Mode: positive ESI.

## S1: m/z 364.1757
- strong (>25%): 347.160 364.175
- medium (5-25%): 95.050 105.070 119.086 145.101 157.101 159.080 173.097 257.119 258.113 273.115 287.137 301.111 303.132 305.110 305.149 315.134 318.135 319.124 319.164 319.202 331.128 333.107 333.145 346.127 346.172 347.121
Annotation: C19H26NO6+; most likely C19H25NO6 as [M+H]+. No structure assigned. Retention time: 4.2 min.

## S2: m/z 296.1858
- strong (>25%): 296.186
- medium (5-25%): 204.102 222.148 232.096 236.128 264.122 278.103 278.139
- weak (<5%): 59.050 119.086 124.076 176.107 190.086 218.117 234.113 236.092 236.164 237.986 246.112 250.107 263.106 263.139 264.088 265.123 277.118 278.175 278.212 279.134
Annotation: Ion formula probably C16H26NO4+. Retention time: 4.2 min.

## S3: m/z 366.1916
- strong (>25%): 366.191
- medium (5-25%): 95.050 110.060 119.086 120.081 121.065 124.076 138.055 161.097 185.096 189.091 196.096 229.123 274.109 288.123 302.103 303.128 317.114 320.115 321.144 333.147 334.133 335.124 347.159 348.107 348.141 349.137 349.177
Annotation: Ion formula probably C19H28NO6+. Retention time: 4.2 min.

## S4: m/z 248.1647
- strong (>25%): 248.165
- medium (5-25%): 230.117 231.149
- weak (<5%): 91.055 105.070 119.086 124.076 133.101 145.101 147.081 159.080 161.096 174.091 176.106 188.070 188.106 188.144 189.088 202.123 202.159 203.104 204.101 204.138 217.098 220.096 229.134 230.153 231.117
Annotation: Ion formula C15H22NO2+; adduct and structure open. Retention time: 4.2 min.

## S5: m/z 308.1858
- strong (>25%): 308.186 [C17H26NO4+ precursor]
- medium (5-25%): 86.097 [C5H12N+] 120.081 [C8H10N+] 150.078 180.102 [C10H14NO2+] 196.097 [C10H14NO3+] 230.117 248.129 [C14H18NO3+ (C3H8O lost)] 277.117 289.155 290.104 290.141 291.134 291.171 292.118
- weak (<5%): 84.045 [C4H6NO+] 124.076 [C7H10NO+] 136.075 [C8H10NO+] 154.086 [C8H12NO2+] 179.070 [C10H11O3+] 189.089 208.132 218.117 246.111 262.106 264.196 [C16H26NO2+ (CO2 lost)] 275.140 291.096
Annotation: C17H26NO4+; most likely C17H25NO4 as [M+H]+. No structure assigned. Confidence 0.82. Retention time: 4.2 min.

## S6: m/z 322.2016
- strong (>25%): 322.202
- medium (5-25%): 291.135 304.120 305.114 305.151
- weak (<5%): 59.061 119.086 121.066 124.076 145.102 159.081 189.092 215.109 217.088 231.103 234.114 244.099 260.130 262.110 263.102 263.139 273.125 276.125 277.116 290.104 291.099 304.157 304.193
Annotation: Ion formula probably C18H28NO4+. Retention time: 4.2 min.

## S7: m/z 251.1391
- strong (>25%): 233.165 251.140 [C13H19N2O3+ precursor]
- medium (5-25%): 59.050 [C3H7O+] 91.055 [C7H7+] 120.081 [C8H10N+] 135.081 [C9H11O+] 150.091 [C9H12NO+] 163.075 [C10H11O2+ (C3H8N2O lost)] 177.103 [C10H13N2O+ (C3H6O2 lost)] 180.102 [C10H14NO2+ (C3H5NO lost)] 191.119 [C11H15N2O+ (C2H4O2 lost)] 192.102 [C11H14NO2+ (C2H5NO lost)] 194.049 205.084 205.170 206.081 206.117 [C12H16NO2+ (CH3NO lost)] 219.113 [C12H15N2O2+ (CH4O lost)] 220.097 [C12H14NO3+ (CH5N lost)] 232.097 234.076 234.112 [C13H16NO3+ (NH3 lost)]
- weak (<5%): 105.070 [C8H9+] 107.086 [C8H11+] 119.086 [C9H11+] 121.065 [C8H9O+] 191.068 233.128
Annotation: Ion formula probably C13H19N2O3+. Confidence 0.89. Retention time: 4.2 min.

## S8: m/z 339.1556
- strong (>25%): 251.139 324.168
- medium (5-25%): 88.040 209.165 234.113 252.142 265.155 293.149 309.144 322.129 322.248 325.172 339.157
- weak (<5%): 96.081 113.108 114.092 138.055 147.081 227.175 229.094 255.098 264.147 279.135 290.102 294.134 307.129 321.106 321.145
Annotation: Ion formula probably C16H23N2O6+. A better scan would help confirm this. Retention time: 4.2 min.

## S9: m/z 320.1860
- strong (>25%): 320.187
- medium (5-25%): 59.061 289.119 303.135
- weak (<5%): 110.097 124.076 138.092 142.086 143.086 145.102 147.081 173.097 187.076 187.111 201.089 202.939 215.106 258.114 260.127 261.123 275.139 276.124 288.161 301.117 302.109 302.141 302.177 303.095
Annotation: Ion formula probably C18H26NO4+. A better scan would help confirm this. Retention time: 4.2 min.

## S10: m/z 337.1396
- strong (>25%): 305.113 [C15H17N2O5+ (CH4O lost)] 305.150 319.128 337.139 [C16H21N2O6+ precursor]
- medium (5-25%): 88.040 [C3H6NO2+] 119.086 [C9H11+] 124.076 [C7H10NO+] 145.101 [C11H13+] 159.080 [C11H11O+] 173.096 [C12H13O+] 188.107 [C12H14NO+] 203.107 [C13H15O2+] 231.103 [C14H15O3+] 232.097 [C13H14NO3+] 246.114 [C14H16NO3+ (C2H5NO3 lost)] 259.103 260.090 273.116 274.108 [C15H16NO4+ (CH5NO2 lost)] 277.117 278.103 [C14H16NO5+ (C2H5NO lost)] 287.139 291.130 292.119 [C15H18NO5+ (CH3NO lost)] 318.134 319.165 320.114 [C16H18NO6+ (NH3 lost)] 320.151
Annotation: Ion formula probably C16H21N2O6+. Confidence 0.70. Retention time: 4.2 min.

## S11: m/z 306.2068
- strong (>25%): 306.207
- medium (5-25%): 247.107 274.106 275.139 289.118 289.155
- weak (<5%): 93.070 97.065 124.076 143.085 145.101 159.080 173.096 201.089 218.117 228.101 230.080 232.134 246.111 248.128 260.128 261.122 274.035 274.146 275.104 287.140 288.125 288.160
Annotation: Ion formula C18H28NO3+; adduct and structure open. A better scan would help confirm this. Retention time: 4.2 min.

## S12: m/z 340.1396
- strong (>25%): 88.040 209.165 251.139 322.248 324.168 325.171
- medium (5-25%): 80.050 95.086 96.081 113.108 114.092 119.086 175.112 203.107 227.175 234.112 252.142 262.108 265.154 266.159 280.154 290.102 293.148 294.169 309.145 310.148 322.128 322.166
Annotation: Ion formula probably C16H22NO7+. A better scan would help confirm this. Retention time: 4.3 min.

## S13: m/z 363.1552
- strong (>25%): 363.156 [C18H23N2O6+ precursor]
- medium (5-25%): 70.066 [C4H8N+] 105.070 [C8H9+] 109.066 [C7H9O+] 119.086 [C9H11+] 120.081 [C8H10N+] 121.065 [C8H9O+] 135.081 [C9H11O+] 169.100 185.096 [C13H13O+] 211.113 [C15H15O+] 213.092 [C14H13O2+] 239.108 [C16H15O2+] 285.121 [C13H19NO6+•] 286.109 [C16H16NO4+ (C2H7NO2 lost)] 287.138 289.116 299.130 303.134 [C16H19N2O4+ (C2H4O2 lost)] 317.106 317.147 318.137 319.200 331.129 [C17H19N2O5+ (CH4O lost)] 345.103 345.144 346.127 346.167
Annotation: Ion formula probably C18H23N2O6+. A better scan would help confirm this. Confidence 0.67. Retention time: 4.3 min.

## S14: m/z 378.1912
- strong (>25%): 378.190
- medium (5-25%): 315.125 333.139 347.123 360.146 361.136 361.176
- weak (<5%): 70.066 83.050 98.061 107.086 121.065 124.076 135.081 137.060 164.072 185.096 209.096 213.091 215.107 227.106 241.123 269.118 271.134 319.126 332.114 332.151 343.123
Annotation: Ion formula C20H28NO6+; adduct and structure open. Retention time: 4.3 min.

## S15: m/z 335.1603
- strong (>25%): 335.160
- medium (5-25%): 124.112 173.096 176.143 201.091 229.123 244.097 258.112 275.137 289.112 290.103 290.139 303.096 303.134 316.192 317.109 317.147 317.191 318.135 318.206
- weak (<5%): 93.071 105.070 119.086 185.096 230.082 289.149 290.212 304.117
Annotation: Ion formula probably C17H23N2O5+. A better scan would help confirm this. Retention time: 4.3 min.

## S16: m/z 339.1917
- strong (>25%): 324.168 [C16H24N2O5+•] 339.192 [C17H27N2O5+ precursor]
- medium (5-25%): 88.040 [C3H6NO2+] 175.112 [C12H15O+] 203.106 208.119 [C8H18NO5+] 251.139 [C13H19N2O3+ (C4H8O2 lost)] 265.155 [C14H21N2O3+ (C3H6O2 lost)] 307.129 309.144 321.143 322.129
- weak (<5%): 95.086 [C7H11+] 119.086 [C9H11+] 140.071 [C7H10NO2+] 189.091 [C12H13O2+] 201.092 234.112 250.131 [C13H18N2O3+•] 262.107 276.124 [C15H18NO4+ (C2H9NO lost)] 279.134 [C14H19N2O4+ (C3H8O lost)] 293.151 [C15H21N2O4+ (C2H6O lost)] 294.134 [C15H20NO5+ (C2H7N lost)] 294.171 [C16H24NO4+ (CH3NO lost)] 322.166 [C17H24NO5+ (NH3 lost)] 322.247 325.172
Annotation: Ion formula probably C17H27N2O5+. A better scan would help confirm this. Confidence 0.77. Retention time: 4.4 min.

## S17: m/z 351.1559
- strong (>25%): 319.129 333.143 351.155 [C17H23N2O6+ precursor]
- medium (5-25%): 86.097 [C5H12N+] 120.081 [C8H10N+] 124.076 [C7H10NO+] 157.101 [C12H13+] 164.071 [C9H10NO2+] 185.096 [C13H13O+] 187.112 [C13H15O+] 213.091 [C14H13O2+] 217.086 [C13H13O3+] 246.112 259.107 273.120 274.107 275.139 [C15H19N2O3+ (C2H4O3 lost)] 287.093 [C16H15O5+ (CH8N2O lost)] 287.130 288.124 [C16H18NO4+ (CH5NO2 lost)] 291.132 292.119 [C15H18NO5+ (C2H5NO lost)] 301.118 302.102 [C16H16NO5+ (CH7NO lost)] 305.145 306.134 [C16H20NO5+ (CH3NO lost)] 334.129 [C17H20NO6+ (NH3 lost)] 334.170
Annotation: Ion formula C17H23N2O6+; adduct and structure open. Confidence 0.98. Retention time: 4.4 min.

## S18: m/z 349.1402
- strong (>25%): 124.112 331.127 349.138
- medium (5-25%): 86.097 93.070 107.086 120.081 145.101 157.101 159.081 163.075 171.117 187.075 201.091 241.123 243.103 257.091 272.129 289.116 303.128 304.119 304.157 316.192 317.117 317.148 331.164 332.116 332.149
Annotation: Reads as metal adduct ion. Confidence 0.52. Retention time: 4.4 min.

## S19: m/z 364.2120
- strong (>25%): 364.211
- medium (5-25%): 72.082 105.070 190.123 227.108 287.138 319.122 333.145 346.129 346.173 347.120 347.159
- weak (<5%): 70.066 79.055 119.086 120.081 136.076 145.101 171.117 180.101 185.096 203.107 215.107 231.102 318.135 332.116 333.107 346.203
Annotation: Ion formula probably C20H30NO5+. Retention time: 4.4 min.

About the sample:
Source given for the study: environmental samples
Run details: material: marine dissolved organic matter, PPL extract; extract: PPL solid-phase extraction; method: laboratory 12
Data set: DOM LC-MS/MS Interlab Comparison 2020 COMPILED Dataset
